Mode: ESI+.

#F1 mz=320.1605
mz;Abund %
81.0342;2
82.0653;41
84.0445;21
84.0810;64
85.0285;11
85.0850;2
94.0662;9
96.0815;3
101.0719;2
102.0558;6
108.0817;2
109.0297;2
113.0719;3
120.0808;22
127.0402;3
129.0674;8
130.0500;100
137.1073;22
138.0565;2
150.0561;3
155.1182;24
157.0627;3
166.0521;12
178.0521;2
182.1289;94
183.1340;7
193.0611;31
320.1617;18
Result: Formula candidates: C16H22N3O4+ (score 0.67, explains 86%). Under C16H22N3O4+: fragments: 193.0611 C9H9N2O3+, 182.1289 C9H16N3O+, 155.1182 C8H15N2O+, 137.1073 C8H13N2+, 130.0500 C5H8NO3+, 120.0808 C8H10N+, 102.0558 C4H8NO2+, 85.0285 C4H5O2+, 84.0810 C5H10N+, 84.0445 C4H6NO+, 82.0653 C5H8N+. Retention 0.7 min.

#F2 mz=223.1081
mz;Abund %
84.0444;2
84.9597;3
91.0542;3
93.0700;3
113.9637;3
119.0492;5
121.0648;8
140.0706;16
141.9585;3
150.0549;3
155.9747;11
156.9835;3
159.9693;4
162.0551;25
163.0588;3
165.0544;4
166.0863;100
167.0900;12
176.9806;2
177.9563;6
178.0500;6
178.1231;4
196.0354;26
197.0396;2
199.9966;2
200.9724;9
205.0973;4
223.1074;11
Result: C11H15N2O3+; most likely C11H14N2O3 as [M+H]+. No structure assigned. (p = 0.83). Retention 0.7 min.
Peak assignments: m/z 119.0492 C8H7O+ (loss of C3H8N2O2); m/z 121.0648 C8H9O+ (loss of C3H6N2O2); m/z 140.0706 C7H10NO2+ (loss of C4H5NO); m/z 162.0551 C9H8NO2+ (loss of C2H7NO); m/z 166.0863 C9H12NO2+ (loss of C2H3NO); m/z 178.0500 C9H8NO3+ (loss of C2H7N); m/z 223.1074 precursor

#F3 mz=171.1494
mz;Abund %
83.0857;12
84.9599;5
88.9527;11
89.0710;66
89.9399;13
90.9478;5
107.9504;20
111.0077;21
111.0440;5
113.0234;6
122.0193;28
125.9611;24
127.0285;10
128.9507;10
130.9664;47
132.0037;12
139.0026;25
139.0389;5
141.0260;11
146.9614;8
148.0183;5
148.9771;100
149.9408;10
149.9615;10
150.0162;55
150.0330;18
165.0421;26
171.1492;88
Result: Tentative composition C9H19N2O+. The call may need more than this one scan. Some main peaks are unassigned, so the spectrum may be mixed. Retention 0.6 min.

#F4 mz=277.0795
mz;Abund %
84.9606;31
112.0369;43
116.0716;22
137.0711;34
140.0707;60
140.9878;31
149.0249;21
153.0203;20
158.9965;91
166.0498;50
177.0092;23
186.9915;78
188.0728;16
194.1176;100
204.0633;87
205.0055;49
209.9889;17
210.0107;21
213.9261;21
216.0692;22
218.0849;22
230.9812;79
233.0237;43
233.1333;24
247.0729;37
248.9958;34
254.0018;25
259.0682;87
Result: Mass differences fit H2O to 259.0682. By mass alone: 140.0707 C7H10NO2+, 137.0711 C7H9N2O+. Retention 0.7 min.

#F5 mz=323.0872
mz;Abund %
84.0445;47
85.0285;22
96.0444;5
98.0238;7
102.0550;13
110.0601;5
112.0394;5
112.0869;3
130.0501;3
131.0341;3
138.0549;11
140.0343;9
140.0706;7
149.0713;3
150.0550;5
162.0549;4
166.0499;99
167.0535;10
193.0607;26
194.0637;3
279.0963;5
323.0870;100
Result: Formula candidates: C14H15N2O7+ (score 0.66, explains 93%). Top candidate: [M+H]+ of C14H14N2O7. Under C14H15N2O7+: fragments: 279.0963 C13H15N2O5+, 193.0607 C9H9N2O3+, 166.0499 C8H8NO3+, 162.0549 C9H8NO2+, 150.0550 C8H8NO2+, 140.0706 C7H10NO2+, 140.0343 C6H6NO3+, 138.0549 C7H8NO2+, 112.0394 C5H6NO2+, 110.0601 C6H8NO+, 102.0550 C4H8NO2+, 98.0238 C4H4NO2+, 96.0444 C5H6NO+, 85.0285 C4H5O2+, 84.0445 C4H6NO+. Retention 0.6 min.

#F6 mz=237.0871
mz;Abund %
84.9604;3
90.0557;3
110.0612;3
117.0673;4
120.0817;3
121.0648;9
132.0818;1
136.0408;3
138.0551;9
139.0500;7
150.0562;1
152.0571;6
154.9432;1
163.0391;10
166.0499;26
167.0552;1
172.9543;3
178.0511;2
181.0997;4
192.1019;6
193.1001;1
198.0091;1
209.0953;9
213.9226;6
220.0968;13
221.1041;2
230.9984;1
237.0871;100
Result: Tentative composition C11H13N2O4+. A better scan would help confirm this. (p = 0.81). Retention 0.7 min.
Peak assignments: m/z 90.0557 C3H8NO2+ (loss of C8H5NO2); m/z 120.0817 C8H10N+ (loss of C3H3NO4); m/z 121.0648 C8H9O+ (loss of C3H4N2O3); m/z 132.0818 C9H10N+ (loss of C2H3NO4); m/z 138.0551 C7H8NO2+ (loss of C4H5NO2); m/z 139.0500 C6H7N2O2+ (loss of C5H6O2); m/z 163.0391 C9H7O3+ (loss of C2H6N2O); m/z 166.0499 C8H8NO3+ (loss of C3H5NO); m/z 237.0871 precursor

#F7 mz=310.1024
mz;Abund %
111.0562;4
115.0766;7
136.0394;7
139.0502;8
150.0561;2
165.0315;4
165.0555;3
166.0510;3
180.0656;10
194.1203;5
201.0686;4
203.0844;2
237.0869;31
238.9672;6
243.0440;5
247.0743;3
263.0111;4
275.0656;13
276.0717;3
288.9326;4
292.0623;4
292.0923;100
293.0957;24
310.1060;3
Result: Formula candidates: C13H16N3O6+ (score 0.44, explains 53%). Mass differences fit H2O to 292.0923, H2O + NH3 to 275.0656. By mass alone: 139.0502 C6H7N2O2+. Retention 0.7 min.

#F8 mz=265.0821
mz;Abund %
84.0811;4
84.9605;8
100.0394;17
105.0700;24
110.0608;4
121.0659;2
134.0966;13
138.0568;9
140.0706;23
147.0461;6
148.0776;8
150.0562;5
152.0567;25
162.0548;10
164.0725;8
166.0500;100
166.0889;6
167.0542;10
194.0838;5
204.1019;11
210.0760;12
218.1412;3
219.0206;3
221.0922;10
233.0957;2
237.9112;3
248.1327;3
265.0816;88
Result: Tentative composition C12H13N2O5+. (p = 0.83). Retention 0.7 min.
Peak assignments: m/z 100.0394 C4H6NO2+ (loss of C8H7NO3); m/z 105.0700 C8H9+ (loss of C4H4N2O5); m/z 110.0608 C6H8NO+ (loss of C6H5NO4); m/z 134.0966 C9H12N+ (loss of C3HNO5); m/z 140.0706 C7H10NO2+ (loss of C5H3NO3); m/z 162.0548 C9H8NO2+ (loss of C3H5NO3); m/z 166.0500 C8H8NO3+ (loss of C4H5NO2); m/z 210.0760 C10H12NO4+ (loss of C2HNO); m/z 221.0922 C11H13N2O3+ (loss of CO2); m/z 265.0816 precursor

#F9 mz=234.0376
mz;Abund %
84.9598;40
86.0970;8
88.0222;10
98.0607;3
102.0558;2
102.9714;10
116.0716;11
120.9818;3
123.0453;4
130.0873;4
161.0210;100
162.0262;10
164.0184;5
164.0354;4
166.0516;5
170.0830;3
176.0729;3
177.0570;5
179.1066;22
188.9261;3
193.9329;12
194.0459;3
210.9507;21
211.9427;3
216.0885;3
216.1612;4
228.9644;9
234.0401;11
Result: The ion is C9H9NNaO5+. Another ion of the same compound would help confirm this. Retention 0.7 min.

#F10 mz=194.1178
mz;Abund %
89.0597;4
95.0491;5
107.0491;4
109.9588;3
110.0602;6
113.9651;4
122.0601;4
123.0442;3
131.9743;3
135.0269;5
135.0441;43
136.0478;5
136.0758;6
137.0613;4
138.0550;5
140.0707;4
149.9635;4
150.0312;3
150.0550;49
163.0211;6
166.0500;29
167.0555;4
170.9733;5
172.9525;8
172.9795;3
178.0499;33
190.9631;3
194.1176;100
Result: Tentative composition C11H16NO2+. (p = 0.79). Retention 0.6 min.
Peak assignments: m/z 95.0491 C6H7O+ (loss of C5H9NO); m/z 107.0491 C7H7O+ (loss of C4H9NO); m/z 110.0602 C6H8NO+ (loss of C5H8O); m/z 122.0601 C7H8NO+ (loss of C4H8O); m/z 123.0442 C7H7O2+ (loss of C4H9N); m/z 135.0441 C8H7O2+ (loss of C3H9N); m/z 136.0758 C8H10NO+ (loss of C3H6O); m/z 138.0550 C7H8NO2+ (loss of C4H8); m/z 140.0707 C7H10NO2+ (loss of C4H6); m/z 150.0550 C8H8NO2+ (loss of C3H8); m/z 194.1176 precursor

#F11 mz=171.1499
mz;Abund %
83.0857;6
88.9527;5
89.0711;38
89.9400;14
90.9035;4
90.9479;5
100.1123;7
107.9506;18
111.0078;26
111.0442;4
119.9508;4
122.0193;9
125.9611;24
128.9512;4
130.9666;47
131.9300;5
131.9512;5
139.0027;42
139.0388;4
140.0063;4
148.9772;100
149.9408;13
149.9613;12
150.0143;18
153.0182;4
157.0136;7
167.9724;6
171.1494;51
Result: Tentative composition C9H19N2O+. The call may need more than this one scan. Some main peaks are unassigned, so the spectrum may be mixed. Retention 0.5 min.

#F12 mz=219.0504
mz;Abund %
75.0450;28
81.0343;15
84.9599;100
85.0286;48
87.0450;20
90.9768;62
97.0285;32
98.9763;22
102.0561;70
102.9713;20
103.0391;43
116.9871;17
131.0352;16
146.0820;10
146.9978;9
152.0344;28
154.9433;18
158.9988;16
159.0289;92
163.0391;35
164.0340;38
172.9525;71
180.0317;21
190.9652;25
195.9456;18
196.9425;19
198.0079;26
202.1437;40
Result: Tentative composition C8H11O7+. A better scan would help confirm this. Some main peaks are unassigned, so the spectrum may be mixed. Retention 0.7 min.

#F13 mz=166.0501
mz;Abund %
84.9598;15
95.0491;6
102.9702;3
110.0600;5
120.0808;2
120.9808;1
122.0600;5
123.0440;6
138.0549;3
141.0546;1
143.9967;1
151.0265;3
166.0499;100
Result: Tentative composition C8H8NO3+. May be an in-source fragment. (p = 0.83). Retention 0.7 min.
Peak assignments: m/z 95.0491 C6H7O+ (loss of C2HNO2); m/z 110.0600 C6H8NO+ (loss of C2O2); m/z 122.0600 C7H8NO+ (loss of CO2); m/z 123.0440 C7H7O2+ (loss of HNCO); m/z 138.0549 C7H8NO2+ (loss of CO); m/z 151.0265 C7H5NO3+•; m/z 166.0499 precursor

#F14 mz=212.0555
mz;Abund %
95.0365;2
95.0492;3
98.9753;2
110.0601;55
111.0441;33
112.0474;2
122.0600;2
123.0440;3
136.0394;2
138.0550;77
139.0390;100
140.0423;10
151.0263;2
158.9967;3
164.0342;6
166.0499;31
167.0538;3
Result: Likely DIMBOA, COc1ccc2c(c1)OC(O)C(=O)N2O (C9H9NO5, [M+H]+). (p = 0.74). Retention 0.7 min.
Possible structures for C9H9NO5 [M+H]+ (probability): DIMBOA, COc1ccc2c(c1)OC(O)C(=O)N2O 0.74; 2,5-dihydroxy-7-methoxy-4H-1,4-benzoxazin-3-one, COc1cc(O)c2c(c1)OC(O)C(=O)N2 0.03; something else 0.23
Peak assignments: m/z 110.0601 C6H8NO+ (loss of C3H2O4); m/z 111.0441 C6H7O2+ (loss of C3H3NO3); m/z 138.0550 C7H8NO2+ (loss of C2H2O3); m/z 139.0390 C7H7O3+ (loss of C2H3NO2); m/z 164.0342 C8H6NO3+ (loss of CH4O2); m/z 166.0499 C8H8NO3+ (loss of CH2O2)

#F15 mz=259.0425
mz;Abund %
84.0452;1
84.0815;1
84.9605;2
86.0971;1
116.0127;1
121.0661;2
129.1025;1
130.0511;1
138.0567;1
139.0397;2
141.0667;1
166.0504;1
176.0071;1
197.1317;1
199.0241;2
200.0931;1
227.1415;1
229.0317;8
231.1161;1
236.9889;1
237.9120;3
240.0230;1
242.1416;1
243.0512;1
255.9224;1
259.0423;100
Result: Mass differences fit CH2O to 229.0317. Retention 0.7 min.

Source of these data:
Sample origin: Zea mays
MS platform: Q-Exactive
Preparation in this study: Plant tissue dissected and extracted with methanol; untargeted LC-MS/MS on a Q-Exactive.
This injection: treatment: untreated control; material: corn plant tissue; extract: methanol
Data set: Corn-Bacillus Interaction V
Keywords: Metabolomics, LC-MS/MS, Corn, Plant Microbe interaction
